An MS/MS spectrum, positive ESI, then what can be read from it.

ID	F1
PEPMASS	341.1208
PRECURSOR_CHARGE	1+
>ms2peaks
    111.044 = 1
    155.070 = 1 <C8H11O3+>
    164.070 = 1
    165.074 = 2
    169.047 = 23 <C6H10NaO4+>
    170.050 = 1
    173.081 = 10 <C8H13O4+>
    174.084 = 1
    182.081 = 1
    183.084 = 1
    195.063 = 9 <C8H12NaO4+>
    196.066 = 1
    213.074 = 2 <C8H14NaO5+>
    341.121 = 100 <C14H22NaO8+ (precursor)>
Assignment: Tentatively 6-[2-(5-carboxypentanoyloxy)ethoxy]-6-oxohexanoic acid, O=C(O)CCCCC(=O)OCCOC(=O)CCCCC(=O)O (C14H22O8, [M+Na]+). Likely class: Carboxylic acids and derivatives. It comes off at 2.9 min.
Chance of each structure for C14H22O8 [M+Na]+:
- 6-[2-(5-carboxypentanoyloxy)ethoxy]-6-oxohexanoic acid, O=C(O)CCCCC(=O)OCCOC(=O)CCCCC(=O)O, p=0.56
- other, p=0.44

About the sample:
Organism or sample type: Mus musculus
MS platform: Q Exactive
Preparation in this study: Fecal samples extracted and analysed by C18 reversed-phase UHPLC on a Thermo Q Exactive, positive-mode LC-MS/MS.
Treatment: control (no sleep disruption)
Strain: C57BL/6N
Material: feces
Latitude and longitude as deposited: 42.06 N, 87.67 W
Time: day 4 of sleep disruption
Medium: high-fat diet
Method: C18 RP UHPLC, Q Exactive, positive mode
Dataset: ONR MouseStudy
MassIVE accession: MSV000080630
